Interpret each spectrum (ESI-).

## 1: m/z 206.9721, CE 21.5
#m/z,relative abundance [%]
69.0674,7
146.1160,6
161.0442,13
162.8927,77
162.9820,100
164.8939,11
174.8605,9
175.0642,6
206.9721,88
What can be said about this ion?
Reads as inorganic or metal-containing ion. Estimated probability 0.80. The spectrum may be mixed. Retention time: 3.8 min.

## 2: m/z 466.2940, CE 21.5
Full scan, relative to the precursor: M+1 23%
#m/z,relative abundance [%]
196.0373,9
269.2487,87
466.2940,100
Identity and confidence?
A weak lead: LPE 17:0, C22H46NO7P, [M-H]-. Estimated probability 0.63. Retention time: 3.8 min.
Peaks: 466.2940 C22H45NO7P- (precursor); 269.2487 C17H33O2-; 196.0373 C5H11NO5P-

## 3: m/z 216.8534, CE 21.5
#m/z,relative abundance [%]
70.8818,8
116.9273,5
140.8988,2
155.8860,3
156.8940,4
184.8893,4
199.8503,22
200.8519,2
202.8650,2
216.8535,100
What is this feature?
Reads as inorganic or metal-containing ion. Estimated probability 0.80. Retention time: 3.7 min.

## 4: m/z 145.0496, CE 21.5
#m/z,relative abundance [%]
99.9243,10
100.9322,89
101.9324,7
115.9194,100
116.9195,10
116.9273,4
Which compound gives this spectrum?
Reads as inorganic or metal-containing ion. Estimated probability 0.80. The spectrum may be mixed. Retention time: 3.8 min.

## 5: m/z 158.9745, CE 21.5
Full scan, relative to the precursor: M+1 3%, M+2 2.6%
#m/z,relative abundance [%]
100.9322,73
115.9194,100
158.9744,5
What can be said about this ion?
Reads as inorganic or metal-containing ion. Estimated probability 0.80. Retention time: 3.7 min.

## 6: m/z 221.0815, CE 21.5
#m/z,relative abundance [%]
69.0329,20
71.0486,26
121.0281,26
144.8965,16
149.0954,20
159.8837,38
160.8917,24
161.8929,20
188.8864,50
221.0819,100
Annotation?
[M-H]- of C12H14O4; best candidate, uncertain: Monobutyl phthalate, CCCCOC(=O)c1ccccc1C(=O)O. The spectrum may be mixed. Retention time: 3.8 min.

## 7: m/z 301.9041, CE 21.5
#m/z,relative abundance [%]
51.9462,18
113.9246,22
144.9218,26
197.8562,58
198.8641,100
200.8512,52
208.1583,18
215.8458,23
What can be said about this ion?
Reads as inorganic or metal-containing ion. Estimated probability 0.80. Retention time: 3.7 min.

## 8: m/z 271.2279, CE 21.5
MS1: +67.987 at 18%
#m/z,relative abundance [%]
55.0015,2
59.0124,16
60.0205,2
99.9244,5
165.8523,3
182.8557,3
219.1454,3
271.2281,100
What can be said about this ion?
Ion formula probably C16H31O3-. Retention time: 3.7 min.

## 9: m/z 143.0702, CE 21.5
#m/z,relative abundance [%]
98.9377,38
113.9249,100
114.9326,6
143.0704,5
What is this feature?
Reads as inorganic or metal-containing ion. Estimated probability 0.80. The spectrum may be mixed. Retention time: 3.7 min.

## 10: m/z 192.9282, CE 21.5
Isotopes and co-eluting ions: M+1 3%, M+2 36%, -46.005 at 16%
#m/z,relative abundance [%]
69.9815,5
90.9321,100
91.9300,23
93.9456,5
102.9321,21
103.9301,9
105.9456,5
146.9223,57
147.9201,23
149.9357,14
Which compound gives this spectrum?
Reads as inorganic or metal-containing ion. Estimated probability 0.80. Retention time: 3.7 min.

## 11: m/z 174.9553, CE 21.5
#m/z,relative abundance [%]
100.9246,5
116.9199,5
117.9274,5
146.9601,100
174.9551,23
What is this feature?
Reads as inorganic or metal-containing ion. Estimated probability 0.80. Retention time: 3.8 min.

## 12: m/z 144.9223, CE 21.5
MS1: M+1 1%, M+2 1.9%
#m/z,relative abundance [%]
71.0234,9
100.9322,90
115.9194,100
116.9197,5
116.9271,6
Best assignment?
Reads as inorganic or metal-containing ion. Estimated probability 0.80. Retention time: 3.7 min.

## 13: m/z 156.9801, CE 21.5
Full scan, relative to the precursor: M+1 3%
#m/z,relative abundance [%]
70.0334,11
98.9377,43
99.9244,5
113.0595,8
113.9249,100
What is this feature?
Reads as inorganic or metal-containing ion. Estimated probability 0.80. Retention time: 3.8 min.

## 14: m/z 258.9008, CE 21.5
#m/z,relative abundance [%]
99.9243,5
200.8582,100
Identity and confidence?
Reads as inorganic or metal-containing ion. A better scan would help confirm this. Estimated probability 0.78. Retention time: 3.7 min.

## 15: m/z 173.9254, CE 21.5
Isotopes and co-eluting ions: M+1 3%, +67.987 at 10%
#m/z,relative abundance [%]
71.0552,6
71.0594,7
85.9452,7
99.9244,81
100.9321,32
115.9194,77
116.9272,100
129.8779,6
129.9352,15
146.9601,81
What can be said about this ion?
Reads as inorganic or metal-containing ion. Estimated probability 0.80. Retention time: 3.8 min.

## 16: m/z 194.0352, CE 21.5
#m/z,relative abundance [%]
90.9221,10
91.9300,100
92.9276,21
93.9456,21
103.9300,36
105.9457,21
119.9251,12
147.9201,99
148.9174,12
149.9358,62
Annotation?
Reads as inorganic or metal-containing ion. Estimated probability 0.80. The spectrum may be mixed. Retention time: 3.8 min.

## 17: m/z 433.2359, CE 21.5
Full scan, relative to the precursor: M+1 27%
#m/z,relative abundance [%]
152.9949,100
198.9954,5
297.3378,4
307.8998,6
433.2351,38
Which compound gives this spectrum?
Probably LPA 18:2, C21H39O7P, as [M-H]-. Estimated probability 0.81. Retention time: 3.8 min.
Peaks: 433.2351 C21H38O7P- (precursor); 152.9949 C3H6O5P-

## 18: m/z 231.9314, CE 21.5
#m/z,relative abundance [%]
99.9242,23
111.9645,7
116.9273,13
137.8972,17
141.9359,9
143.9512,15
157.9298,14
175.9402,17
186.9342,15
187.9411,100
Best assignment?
Reads as inorganic or metal-containing ion. Estimated probability 0.80. Retention time: 3.8 min.

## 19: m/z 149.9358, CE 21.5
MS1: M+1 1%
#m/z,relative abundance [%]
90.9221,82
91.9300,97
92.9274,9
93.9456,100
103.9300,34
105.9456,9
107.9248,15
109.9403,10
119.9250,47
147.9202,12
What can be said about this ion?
Reads as inorganic or metal-containing ion. Estimated probability 0.80. Retention time: 3.7 min.

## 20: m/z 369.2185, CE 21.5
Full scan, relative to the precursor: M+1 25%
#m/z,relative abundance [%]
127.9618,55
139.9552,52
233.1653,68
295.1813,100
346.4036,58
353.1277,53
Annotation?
Ion formula probably C22H29N2O3-. A better scan would help confirm this. Some main peaks are unassigned, so the spectrum may be mixed. Retention time: 3.8 min.

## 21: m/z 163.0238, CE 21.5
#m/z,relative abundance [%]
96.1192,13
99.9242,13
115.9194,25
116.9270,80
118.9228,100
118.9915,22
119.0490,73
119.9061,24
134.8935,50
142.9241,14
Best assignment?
Reads as inorganic or metal-containing ion. Estimated probability 0.80. The spectrum may be mixed. Retention time: 3.8 min.

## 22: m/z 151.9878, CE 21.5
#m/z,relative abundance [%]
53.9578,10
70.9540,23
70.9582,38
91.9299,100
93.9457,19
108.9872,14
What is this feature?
Reads as inorganic or metal-containing ion. Estimated probability 0.80. Retention time: 3.8 min.

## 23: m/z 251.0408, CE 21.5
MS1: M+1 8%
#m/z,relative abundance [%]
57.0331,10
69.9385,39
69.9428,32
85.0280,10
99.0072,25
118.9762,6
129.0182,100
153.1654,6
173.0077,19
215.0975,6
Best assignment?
Ion formula C8H11O9-; adduct and structure open. Retention time: 3.8 min.

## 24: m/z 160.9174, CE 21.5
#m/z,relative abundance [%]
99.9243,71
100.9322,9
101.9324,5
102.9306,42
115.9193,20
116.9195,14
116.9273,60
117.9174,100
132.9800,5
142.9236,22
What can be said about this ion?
Reads as inorganic or metal-containing ion. Estimated probability 0.80. The spectrum may be mixed. Retention time: 3.7 min.

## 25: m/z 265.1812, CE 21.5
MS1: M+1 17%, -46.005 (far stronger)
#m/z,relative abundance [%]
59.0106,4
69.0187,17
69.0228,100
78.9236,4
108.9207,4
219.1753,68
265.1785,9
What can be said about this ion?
Ion formula probably C16H25O3-. Some main peaks are unassigned, so the spectrum may be mixed. Retention time: 3.8 min.

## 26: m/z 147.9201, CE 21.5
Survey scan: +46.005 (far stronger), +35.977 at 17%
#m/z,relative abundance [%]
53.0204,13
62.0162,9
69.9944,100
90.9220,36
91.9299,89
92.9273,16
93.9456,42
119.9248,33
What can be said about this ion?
Reads as inorganic or metal-containing ion. Estimated probability 0.80. Retention time: 3.8 min.

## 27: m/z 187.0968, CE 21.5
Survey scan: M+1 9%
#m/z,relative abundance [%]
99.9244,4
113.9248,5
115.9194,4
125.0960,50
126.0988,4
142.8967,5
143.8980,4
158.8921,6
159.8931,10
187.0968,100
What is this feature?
Reads as inorganic or metal-containing ion. A better scan would help confirm this. Estimated probability 0.78. Retention time: 3.8 min.

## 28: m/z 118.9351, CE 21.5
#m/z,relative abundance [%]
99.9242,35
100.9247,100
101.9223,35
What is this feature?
Reads as inorganic or metal-containing ion. A better scan would help confirm this. Estimated probability 0.78. The spectrum may be mixed. Retention time: 3.8 min.

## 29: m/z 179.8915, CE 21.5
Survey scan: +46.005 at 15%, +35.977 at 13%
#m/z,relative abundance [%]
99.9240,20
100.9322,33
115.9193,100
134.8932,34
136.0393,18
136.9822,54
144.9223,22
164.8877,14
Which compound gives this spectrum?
Reads as inorganic or metal-containing ion. Estimated probability 0.80. Retention time: 3.8 min.

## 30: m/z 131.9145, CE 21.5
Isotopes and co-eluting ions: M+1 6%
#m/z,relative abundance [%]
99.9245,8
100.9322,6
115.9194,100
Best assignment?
Reads as inorganic or metal-containing ion. A better scan would help confirm this. Estimated probability 0.78. Retention time: 3.8 min.

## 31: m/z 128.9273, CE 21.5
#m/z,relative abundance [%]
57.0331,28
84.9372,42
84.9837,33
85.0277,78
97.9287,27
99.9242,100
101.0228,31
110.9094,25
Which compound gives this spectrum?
Reads as inorganic or metal-containing ion. A better scan would help confirm this. Estimated probability 0.78. The spectrum may be mixed. Retention time: 3.8 min.

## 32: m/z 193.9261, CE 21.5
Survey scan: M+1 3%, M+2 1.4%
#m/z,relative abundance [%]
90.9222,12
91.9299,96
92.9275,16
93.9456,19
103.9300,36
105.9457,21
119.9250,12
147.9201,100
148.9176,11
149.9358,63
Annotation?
Reads as inorganic or metal-containing ion. Estimated probability 0.80. Retention time: 3.7 min.

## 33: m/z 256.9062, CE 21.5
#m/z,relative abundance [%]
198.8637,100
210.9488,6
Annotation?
Reads as inorganic or metal-containing ion. A better scan would help confirm this. Estimated probability 0.78. Retention time: 3.8 min.

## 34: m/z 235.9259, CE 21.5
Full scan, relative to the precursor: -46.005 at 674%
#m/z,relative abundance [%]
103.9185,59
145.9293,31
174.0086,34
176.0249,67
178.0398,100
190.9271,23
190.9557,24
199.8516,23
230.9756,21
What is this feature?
Reads as inorganic or metal-containing ion. A better scan would help confirm this. Estimated probability 0.78. Retention time: 3.8 min.

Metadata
Organism: Solanum lycopersicum
Instrument: Thermo Q Exactive Plus Orbitrap
Sample: strain: Moneymaker; method: C30 reversed phase, negative mode; material: roots; treatment: hypoxia (48 h waterlogging); extract: isopropanol/chloroform/methanol lipid extraction; chromatography: Reversed phase; Thermo Accucore C30 (150 x 2.1mm,2.6um)
Dataset: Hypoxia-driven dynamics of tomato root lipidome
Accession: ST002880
